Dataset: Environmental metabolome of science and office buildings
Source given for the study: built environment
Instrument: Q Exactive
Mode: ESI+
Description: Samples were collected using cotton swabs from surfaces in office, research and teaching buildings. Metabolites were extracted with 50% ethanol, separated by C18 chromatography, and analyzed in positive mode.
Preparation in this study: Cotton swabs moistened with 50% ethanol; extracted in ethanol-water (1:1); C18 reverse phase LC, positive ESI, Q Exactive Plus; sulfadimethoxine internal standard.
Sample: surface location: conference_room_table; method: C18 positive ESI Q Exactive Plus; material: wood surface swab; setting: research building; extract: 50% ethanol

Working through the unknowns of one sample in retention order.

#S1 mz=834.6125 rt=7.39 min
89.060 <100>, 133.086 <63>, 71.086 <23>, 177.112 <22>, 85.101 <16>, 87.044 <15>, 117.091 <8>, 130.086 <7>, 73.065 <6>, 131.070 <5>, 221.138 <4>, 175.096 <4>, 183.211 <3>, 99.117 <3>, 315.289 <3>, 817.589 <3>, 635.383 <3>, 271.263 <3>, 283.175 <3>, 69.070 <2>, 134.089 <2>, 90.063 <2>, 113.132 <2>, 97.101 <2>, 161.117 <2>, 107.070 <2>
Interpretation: [M+NH4]+ of C41H84O15; a weak lead is CCCCCCCCCCCCCOCCOCCOCCOCCOCCOCCOCCOCCOCCOCCOCCOCCOCCOCCO or something close to it. Likely class: Organooxygen compounds. (p = 0.51).
Candidates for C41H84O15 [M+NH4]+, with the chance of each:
  CCCCCCCCCCCCCOCCOCCOCCOCCOCCOCCOCCOCCOCCOCCOCCOCCOCCOCCO: 37%
  CC(C)CCCCCCCCCCOCCOCCOCCOCCOCCOCCOCCOCCOCCOCCOCCOCCOCCOCCO: 5%
  other: 58%

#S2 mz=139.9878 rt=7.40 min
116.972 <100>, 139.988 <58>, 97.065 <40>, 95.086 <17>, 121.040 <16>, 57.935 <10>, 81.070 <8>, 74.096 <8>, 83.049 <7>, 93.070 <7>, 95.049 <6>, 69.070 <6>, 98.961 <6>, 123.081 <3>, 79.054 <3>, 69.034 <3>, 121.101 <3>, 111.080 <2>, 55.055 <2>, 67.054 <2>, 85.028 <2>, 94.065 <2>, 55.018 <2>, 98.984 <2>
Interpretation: Likely inorganic or metal-containing ion. This scan alone may not settle the call. (p = 0.78)

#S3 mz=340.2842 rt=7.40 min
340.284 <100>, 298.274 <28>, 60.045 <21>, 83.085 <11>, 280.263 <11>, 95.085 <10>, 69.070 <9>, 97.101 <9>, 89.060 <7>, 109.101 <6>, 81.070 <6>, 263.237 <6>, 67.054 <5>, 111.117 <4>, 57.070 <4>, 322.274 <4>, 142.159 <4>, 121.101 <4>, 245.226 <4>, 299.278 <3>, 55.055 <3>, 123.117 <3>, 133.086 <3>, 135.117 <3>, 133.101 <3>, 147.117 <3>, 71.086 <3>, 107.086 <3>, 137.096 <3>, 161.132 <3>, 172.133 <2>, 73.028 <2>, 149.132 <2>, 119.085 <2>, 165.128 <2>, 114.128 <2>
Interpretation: Fragments: 298.274 C18H36NO2+, 60.045 C2H6NO+. Ion C20H38NO3+, likely [M+H]+ of C20H37NO3; structure open. Likely class: Fatty Acyls. (p = 0.79)

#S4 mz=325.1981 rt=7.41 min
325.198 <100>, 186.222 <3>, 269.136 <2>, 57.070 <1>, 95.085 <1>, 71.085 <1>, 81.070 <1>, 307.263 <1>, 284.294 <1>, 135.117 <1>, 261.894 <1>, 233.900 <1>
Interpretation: Tentative composition C16H30NaO5+. (p = 0.58)

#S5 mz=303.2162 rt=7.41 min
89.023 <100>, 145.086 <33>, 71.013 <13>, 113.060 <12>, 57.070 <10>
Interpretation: Tentatively dibutyl 2-butoxybutanedioate, CCCCOC(=O)CC(OCCCC)C(=O)OCCCC (C16H30O5, [M+H]+). (p = 0.60).
Candidates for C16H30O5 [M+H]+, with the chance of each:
  dibutyl 2-butoxybutanedioate, CCCCOC(=O)CC(OCCCC)C(=O)OCCCC: 60%
  bis(2-methylpropyl) 2-(2-methylpropoxy)butanedioate, CC(C)COC(=O)CC(OCC(C)C)C(=O)OCC(C)C: 9%
  other: 31%

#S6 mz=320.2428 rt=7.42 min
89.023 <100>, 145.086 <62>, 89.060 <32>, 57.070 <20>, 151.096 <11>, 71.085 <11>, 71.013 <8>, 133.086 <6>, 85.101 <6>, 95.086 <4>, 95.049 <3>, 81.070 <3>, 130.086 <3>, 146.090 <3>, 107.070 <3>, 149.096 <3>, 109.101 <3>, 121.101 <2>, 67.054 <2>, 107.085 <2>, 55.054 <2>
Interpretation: Tentatively dibutyl 2-butoxybutanedioate, CCCCOC(=O)CC(OCCCC)C(=O)OCCCC (C16H30O5, [M+NH4]+). (p = 0.51).
Candidates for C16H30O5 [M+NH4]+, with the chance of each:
  dibutyl 2-butoxybutanedioate, CCCCOC(=O)CC(OCCCC)C(=O)OCCCC: 51%
  bis(2-methylpropyl) 2-(2-methylpropoxy)butanedioate, CC(C)COC(=O)CC(OCC(C)C)C(=O)OCC(C)C: 15%
  bis(2-methylpropyl) 2-butoxybutanedioate, CCCCOC(CC(=O)OCC(C)C)C(=O)OCC(C)C: 4%
  other: 30%

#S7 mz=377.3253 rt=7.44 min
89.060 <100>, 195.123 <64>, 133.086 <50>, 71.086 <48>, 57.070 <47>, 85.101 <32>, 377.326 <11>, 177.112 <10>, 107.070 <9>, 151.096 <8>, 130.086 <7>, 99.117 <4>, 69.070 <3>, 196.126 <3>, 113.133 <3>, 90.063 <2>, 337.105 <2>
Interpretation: Peaks explained: 195.123 C8H19O5+, 71.086 C5H11+. [M+H]+ of C21H44O5; a weak lead is 2-[2-[2-(2-tridecoxyethoxy)ethoxy]ethoxy]ethanol, CCCCCCCCCCCCCOCCOCCOCCOCCO or something close to it. Likely class: Organooxygen compounds. (p = 0.58).
Candidates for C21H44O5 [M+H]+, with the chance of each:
  2-[2-[2-(2-tridecoxyethoxy)ethoxy]ethoxy]ethanol, CCCCCCCCCCCCCOCCOCCOCCOCCO: 58%
  other: 42%

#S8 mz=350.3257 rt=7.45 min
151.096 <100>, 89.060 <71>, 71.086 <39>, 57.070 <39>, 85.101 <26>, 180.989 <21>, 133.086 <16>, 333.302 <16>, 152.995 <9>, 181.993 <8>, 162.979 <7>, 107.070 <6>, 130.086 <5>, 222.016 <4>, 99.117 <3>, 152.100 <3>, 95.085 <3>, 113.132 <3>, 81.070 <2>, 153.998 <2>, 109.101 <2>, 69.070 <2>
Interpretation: Assigned ions: 151.096 C6H15O4+, 71.086 C5H11+, 57.070 C4H9+. [M+NH4]+ of C19H40O4; a weak lead is 2-[2-(2-tridecoxyethoxy)ethoxy]ethanol, CCCCCCCCCCCCCOCCOCCOCCO or something close to it. Likely class: Organooxygen compounds. (p = 0.57).
Candidates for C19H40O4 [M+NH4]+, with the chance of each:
  2-[2-(2-tridecoxyethoxy)ethoxy]ethanol, CCCCCCCCCCCCCOCCOCCOCCO: 57%
  2-[2-[2-(11-methyldodecoxy)ethoxy]ethoxy]ethanol, CC(C)CCCCCCCCCCOCCOCCOCCO: 7%
  other: 36%

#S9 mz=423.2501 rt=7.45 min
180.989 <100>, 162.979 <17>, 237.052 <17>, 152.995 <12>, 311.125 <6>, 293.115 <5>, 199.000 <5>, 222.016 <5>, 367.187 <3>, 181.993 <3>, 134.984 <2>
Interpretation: Main product ions: 311.125 C12H24O7P+, 293.115 C12H22O6P+, 237.052 C8H14O6P+, 180.989 C4H6O6P+, 162.979 C4H4O5P+, 152.995 C3H6O5P+. Likely dibutyl 2-dibutoxyphosphorylbutanedioate, CCCCOC(=O)CC(C(=O)OCCCC)P(=O)(OCCCC)OCCCC (C20H39O7P, [M+H]+). (p = 0.75).
Candidates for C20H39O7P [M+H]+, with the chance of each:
  dibutyl 2-dibutoxyphosphorylbutanedioate, CCCCOC(=O)CC(C(=O)OCCCC)P(=O)(OCCCC)OCCCC: 75%
  other: 25%

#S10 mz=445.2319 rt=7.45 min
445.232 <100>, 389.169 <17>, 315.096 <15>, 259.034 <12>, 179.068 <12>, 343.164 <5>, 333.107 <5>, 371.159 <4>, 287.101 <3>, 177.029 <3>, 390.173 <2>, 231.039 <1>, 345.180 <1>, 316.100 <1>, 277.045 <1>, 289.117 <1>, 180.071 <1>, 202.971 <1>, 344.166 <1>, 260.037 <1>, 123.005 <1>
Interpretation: Tentatively dibutyl 2-dibutoxyphosphorylbutanedioate, CCCCOC(=O)CC(C(=O)OCCCC)P(=O)(OCCCC)OCCCC (C20H39O7P, [M+Na]+). Likely class: Organic phosphonic acids and derivatives. (p = 0.54).
Candidates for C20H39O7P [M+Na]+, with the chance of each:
  dibutyl 2-dibutoxyphosphorylbutanedioate, CCCCOC(=O)CC(C(=O)OCCCC)P(=O)(OCCCC)OCCCC: 54%
  CC(C)COC(=O)CC(C(=O)OCC(C)C)P(=O)(OCC(C)C)OCC(C)C (in silico): 6%
  other: 40%

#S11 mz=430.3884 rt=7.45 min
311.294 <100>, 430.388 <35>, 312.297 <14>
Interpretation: Tentative composition C25H52NO4+. (p = 0.87).
Candidates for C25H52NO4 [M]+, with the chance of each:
  bis(2-hydroxyethyl)-methyl-(2-octadecanoyloxyethyl)azanium, CCCCCCCCCCCCCCCCCC(=O)OCC[N+](C)(CCO)CCO: 45%
  other: 55%

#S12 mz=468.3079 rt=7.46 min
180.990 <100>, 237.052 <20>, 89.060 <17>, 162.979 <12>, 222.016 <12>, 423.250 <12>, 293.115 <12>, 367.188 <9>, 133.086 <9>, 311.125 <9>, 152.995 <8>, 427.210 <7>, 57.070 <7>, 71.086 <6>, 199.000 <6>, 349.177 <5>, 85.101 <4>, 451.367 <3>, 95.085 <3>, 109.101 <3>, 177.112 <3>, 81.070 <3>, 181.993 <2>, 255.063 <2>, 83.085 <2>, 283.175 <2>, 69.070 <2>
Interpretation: Ion C22H47NO7P+, likely [M+NH4]+ of C22H43O7P; structure open. (p = 0.72)

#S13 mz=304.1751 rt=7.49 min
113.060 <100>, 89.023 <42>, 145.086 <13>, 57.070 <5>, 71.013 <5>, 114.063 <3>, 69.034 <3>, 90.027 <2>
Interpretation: Fragment formulas: 113.060 C6H9O2+, 89.023 C3H5O3+. Tentative composition C14H26NO6+. Likely class: Carboxylic acids and derivatives. (p = 0.83)

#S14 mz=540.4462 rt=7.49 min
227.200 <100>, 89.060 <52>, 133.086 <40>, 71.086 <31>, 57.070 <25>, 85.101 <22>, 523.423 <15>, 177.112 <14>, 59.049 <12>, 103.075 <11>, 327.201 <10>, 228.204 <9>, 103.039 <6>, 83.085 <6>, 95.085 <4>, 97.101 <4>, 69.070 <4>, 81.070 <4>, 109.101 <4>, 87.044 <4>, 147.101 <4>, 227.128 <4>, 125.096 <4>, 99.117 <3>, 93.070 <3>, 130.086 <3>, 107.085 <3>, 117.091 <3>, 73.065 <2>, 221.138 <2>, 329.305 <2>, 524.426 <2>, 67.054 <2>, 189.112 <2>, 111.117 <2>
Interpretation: [M+NH4]+ of C28H58O8; a weak lead is CCCCCCCCCCCCCCOCCOCCOCCOCCOCCOCCOCCO or something close to it. (p = 0.59).
Candidates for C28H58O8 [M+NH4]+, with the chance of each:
  CCCCCCCCCCCCCCOCCOCCOCCOCCOCCOCCOCCO: 59%
  other: 41%

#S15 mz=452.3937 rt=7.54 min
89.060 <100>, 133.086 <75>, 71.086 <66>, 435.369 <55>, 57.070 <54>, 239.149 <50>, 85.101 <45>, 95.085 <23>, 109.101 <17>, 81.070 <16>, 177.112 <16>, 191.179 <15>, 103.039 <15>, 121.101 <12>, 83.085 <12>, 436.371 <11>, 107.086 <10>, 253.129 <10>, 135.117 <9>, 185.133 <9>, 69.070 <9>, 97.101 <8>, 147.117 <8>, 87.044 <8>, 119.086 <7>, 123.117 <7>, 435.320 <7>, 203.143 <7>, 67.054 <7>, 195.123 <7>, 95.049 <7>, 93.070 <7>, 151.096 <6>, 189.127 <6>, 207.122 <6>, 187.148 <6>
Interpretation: [M+NH4]+ of C24H50O6; a weak lead is CCCCCCCCCCCCCCOCCOCCOCCOCCOCCO or something close to it. Likely class: Organooxygen compounds. (p = 0.51).
Candidates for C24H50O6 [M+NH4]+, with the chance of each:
  CCCCCCCCCCCCCCOCCOCCOCCOCCOCCO: 51%
  other: 49%
